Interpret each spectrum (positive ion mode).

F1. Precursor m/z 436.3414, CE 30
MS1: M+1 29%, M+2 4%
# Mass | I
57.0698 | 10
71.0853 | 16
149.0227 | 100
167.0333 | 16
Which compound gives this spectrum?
Ion C26H46NO4+, likely [M+NH4]+ of C26H42O4; structure open. Likely class: Benzene and substituted derivatives. Eluted at 13.5 min.
Structure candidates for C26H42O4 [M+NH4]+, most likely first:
11% Dinonyl phthalate, CCCCCCCCCOC(=O)c1ccccc1C(=O)OCCCCCCCCC
5% Octyl decyl phthalate, CCCCCCCCCCOC(=O)c1ccccc1C(=O)OCCCCCCCC
4% 1-O-heptyl 2-O-undecyl benzene-1,2-dicarboxylate, CCCCCCCCCCCOC(=O)c1ccccc1C(=O)OCCCCCCC
3% bis(2-ethylheptyl) benzene-1,2-dicarboxylate, CCCCCC(CC)COC(=O)c1ccccc1C(=O)OCC(CC)CCCCC
77% other

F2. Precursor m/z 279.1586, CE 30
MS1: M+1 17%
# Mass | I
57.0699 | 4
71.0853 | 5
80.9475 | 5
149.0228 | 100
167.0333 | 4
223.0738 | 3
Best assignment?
Main product ions: 149.0228 C8H5O3+, 71.0853 C5H11+, 57.0699 C4H9+. [M+H]+ of C16H22O4; best candidate, uncertain: MEHP, CCCCC(CC)COC(=O)c1ccccc1C(=O)O. Likely class: Benzene and substituted derivatives. Eluted at 13.5 min.
Structure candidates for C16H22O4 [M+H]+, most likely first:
66% MEHP, CCCCC(CC)COC(=O)c1ccccc1C(=O)O
4% Octyl hydrogen phthalate, CCCCCCCCOC(=O)c1ccccc1C(=O)O
30% other

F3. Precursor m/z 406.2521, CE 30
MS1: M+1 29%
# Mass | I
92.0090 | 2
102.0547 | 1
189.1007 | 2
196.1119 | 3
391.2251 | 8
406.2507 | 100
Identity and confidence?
Ion formula C30H32N+; adduct and structure open. A better scan would help confirm this. Eluted at 13.5 min.

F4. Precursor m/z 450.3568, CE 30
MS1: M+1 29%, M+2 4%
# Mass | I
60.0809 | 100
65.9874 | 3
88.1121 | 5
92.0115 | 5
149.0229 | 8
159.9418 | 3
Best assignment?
Ion formula C27H48NO4+; adduct and structure open. A better scan would help confirm this. Eluted at 13.6 min.

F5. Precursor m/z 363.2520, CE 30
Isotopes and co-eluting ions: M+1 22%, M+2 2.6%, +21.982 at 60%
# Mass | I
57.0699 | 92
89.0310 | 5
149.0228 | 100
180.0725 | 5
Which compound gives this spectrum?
Assigned ions: 149.0228 C8H5O3+, 57.0699 C4H9+. [M+H]+ of C22H34O4; a weak lead is Diheptyl phthalate, CCCCCCCOC(=O)c1ccccc1C(=O)OCCCCCCC or something close to it. Likely class: Benzene and substituted derivatives. Eluted at 13.6 min.
Structure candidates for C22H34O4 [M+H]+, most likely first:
13% Diisoheptyl phthalate, CC(C)CCCCOC(=O)c1ccccc1C(=O)OCCCCC(C)C
7% Diheptyl phthalate, CCCCCCCOC(=O)c1ccccc1C(=O)OCCCCCCC
80% other

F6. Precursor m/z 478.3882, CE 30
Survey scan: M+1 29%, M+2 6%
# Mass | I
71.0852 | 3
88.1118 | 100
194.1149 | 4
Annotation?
Tentative composition C29H52NO4+. Likely class: Steroids and steroid derivatives. Eluted at 13.6 min.

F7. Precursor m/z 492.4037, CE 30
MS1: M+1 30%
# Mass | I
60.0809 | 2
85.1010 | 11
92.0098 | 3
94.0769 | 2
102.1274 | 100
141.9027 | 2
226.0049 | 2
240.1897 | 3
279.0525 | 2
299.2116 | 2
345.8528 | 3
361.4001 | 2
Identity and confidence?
Tentative composition C30H54NO4+. Eluted at 13.6 min.

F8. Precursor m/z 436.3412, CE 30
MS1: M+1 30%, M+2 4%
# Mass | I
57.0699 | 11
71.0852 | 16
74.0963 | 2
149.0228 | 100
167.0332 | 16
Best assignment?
Assigned ions: 167.0332 C8H7O4+, 149.0228 C8H5O3+, 71.0852 C5H11+. Ion C26H46NO4+, likely [M+NH4]+ of C26H42O4; structure open. Likely class: Benzene and substituted derivatives. Eluted at 13.6 min.
Structure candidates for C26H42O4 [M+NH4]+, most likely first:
11% Dinonyl phthalate, CCCCCCCCCOC(=O)c1ccccc1C(=O)OCCCCCCCCC
5% Octyl decyl phthalate, CCCCCCCCCCOC(=O)c1ccccc1C(=O)OCCCCCCCC
4% 1-O-heptyl 2-O-undecyl benzene-1,2-dicarboxylate, CCCCCCCCCCCOC(=O)c1ccccc1C(=O)OCCCCCCC
3% bis(2-ethylheptyl) benzene-1,2-dicarboxylate, CCCCCC(CC)COC(=O)c1ccccc1C(=O)OCC(CC)CCCCC
77% other

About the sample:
Species: Mus musculus
MS platform: Thermo Q Exactive Orbitrap
Genotype: wild type
Material: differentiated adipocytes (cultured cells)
Dose: 100 uM
Treatment: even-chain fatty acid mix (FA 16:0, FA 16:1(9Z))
Time: 96 h
Strain: 3T3-L1
Data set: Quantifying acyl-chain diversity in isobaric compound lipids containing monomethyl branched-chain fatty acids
